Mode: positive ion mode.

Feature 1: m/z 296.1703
(89.0601,106) <C4H9O2+>;
(111.0442,222) <C6H7O2+>;
(149.0708,416);
(155.0701,637);
(168.0541,160);
(173.0807,999);
(192.0764,112);
(217.1067,439) <C10H17O5+>;
(261.1328,756) <C12H21O6+>;
(262.1361,131)
Result: Ion formula probably C12H26NO7+. Another ion of the same compound would help confirm this. Observed at 2.1 min.

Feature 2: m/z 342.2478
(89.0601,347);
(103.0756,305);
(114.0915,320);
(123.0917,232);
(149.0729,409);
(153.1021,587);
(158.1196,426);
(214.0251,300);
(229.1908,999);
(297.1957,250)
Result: Ion formula probably C15H36NO7+. This scan alone may not settle the call. Some main peaks are unassigned, so the spectrum may be mixed. Observed at 2.1 min.

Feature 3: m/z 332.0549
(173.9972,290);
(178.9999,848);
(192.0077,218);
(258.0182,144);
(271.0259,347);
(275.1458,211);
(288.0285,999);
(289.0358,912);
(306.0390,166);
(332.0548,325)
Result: Likely iron adduct ion: FeC12H20O7+. Observed at 2.1 min.

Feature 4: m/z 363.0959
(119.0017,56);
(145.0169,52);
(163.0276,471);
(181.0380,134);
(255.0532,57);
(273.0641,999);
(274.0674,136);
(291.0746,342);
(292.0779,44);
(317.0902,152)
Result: Losses from the precursor: CH2O2 to 317.0902. Ranked ion formulas (unconfirmed): C16H19N4O2S2+ 0.13. Observed at 2.1 min.

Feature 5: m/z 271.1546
(108.0683,68);
(114.0916,166) <C6H12NO+>;
(123.0918,999) <C7H11N2+>;
(124.0758,63) <C7H10NO+>;
(124.0952,85);
(149.0708,81) <C8H9N2O+>;
(163.0276,344);
(181.0381,100);
(184.1330,101);
(271.1548,77) <precursor>
Result: Ion formula probably C15H19N4O+. Observed at 2.1 min.
Possible structures for C15H18N4O [M+H]+ (probability): 1,3-bis(5-amino-2-methylphenyl)urea, Cc1ccc(N)cc1NC(=O)Nc1cc(N)ccc1C, p=23%; 1,3-bis(3-amino-4-methylphenyl)urea, Cc1ccc(NC(=O)Nc2ccc(C)c(N)c2)cc1N, p=7%; none of these, p=70%

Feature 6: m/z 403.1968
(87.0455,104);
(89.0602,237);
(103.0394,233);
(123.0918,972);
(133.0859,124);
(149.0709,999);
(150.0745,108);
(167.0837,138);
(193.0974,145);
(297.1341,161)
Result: Small ions: 89.0602 C4H9O2+, 87.0455 C4H7O2+. Ranked ion formulas (unconfirmed): C20H27N4O5+ 0.14. Observed at 2.1 min.

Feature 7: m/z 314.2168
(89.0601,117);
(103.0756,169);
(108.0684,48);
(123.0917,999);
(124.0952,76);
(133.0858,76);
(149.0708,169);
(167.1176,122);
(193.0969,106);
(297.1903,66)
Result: Ion formula C13H32NO7+; adduct and structure open. Some main peaks are unassigned, so the spectrum may be mixed. Observed at 2.1 min.

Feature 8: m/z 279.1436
(83.0496,80) <C5H7O+>;
(101.0599,87) <C5H9O2+>;
(111.0442,312) <C6H7O2+>;
(129.0545,113) <C6H9O3+>;
(155.0700,787);
(156.0734,88);
(173.0806,999);
(174.0839,110);
(217.1066,323) <C10H17O5+>;
(261.1328,362) <C12H21O6+>
Result: [M+H]+ of C12H22O7; a weak lead is O=C(CCCCC(=O)OCCOCCO)OCCO or something close to it. Observed at 2.1 min.
Possible structures for C12H22O7 [M+H]+ (probability): O=C(CCCCC(=O)OCCOCCO)OCCO, p=27%; 6-[2-[2-(2-hydroxyethoxy)ethoxy]ethoxy]-6-oxohexanoic acid, O=C(O)CCCCC(=O)OCCOCCOCCO, p=3%; none of these, p=70%

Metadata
Source: Homo sapiens
MS platform: Q Exactive
Study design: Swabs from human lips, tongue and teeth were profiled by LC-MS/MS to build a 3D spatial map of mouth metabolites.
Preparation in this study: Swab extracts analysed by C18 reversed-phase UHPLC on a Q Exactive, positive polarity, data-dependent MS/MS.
Material: mouth swab
Method: C18 RP-UHPLC, Q Exactive, positive mode
Study: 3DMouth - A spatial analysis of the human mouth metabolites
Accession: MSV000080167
